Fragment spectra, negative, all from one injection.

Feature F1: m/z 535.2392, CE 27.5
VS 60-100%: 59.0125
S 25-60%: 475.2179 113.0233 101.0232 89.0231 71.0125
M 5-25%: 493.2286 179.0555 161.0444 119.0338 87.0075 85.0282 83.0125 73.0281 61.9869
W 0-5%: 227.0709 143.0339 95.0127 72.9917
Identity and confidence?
Losses from the precursor: C2H2O to 493.2286, C2H4O2 to 475.2179. No confident formula. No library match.

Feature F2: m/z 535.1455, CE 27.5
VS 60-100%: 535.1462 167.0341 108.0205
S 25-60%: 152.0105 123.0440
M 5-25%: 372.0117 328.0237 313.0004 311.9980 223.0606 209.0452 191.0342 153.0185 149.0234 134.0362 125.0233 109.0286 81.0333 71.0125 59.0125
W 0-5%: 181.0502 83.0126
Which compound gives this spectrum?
C25H27O13-; most likely C25H28O13 as [M-H]-. No structure assigned.

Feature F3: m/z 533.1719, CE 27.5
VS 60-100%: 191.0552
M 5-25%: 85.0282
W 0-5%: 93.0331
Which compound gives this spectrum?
Best ion formula, uncertain: C19H33O17-. The call may need more than this one scan.

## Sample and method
Source given for the study: Citrus trifoliata
MS platform: Q Exactive
Study: Reference metabolome of Citrus trifoliata, several tissues, redundant spectra removed
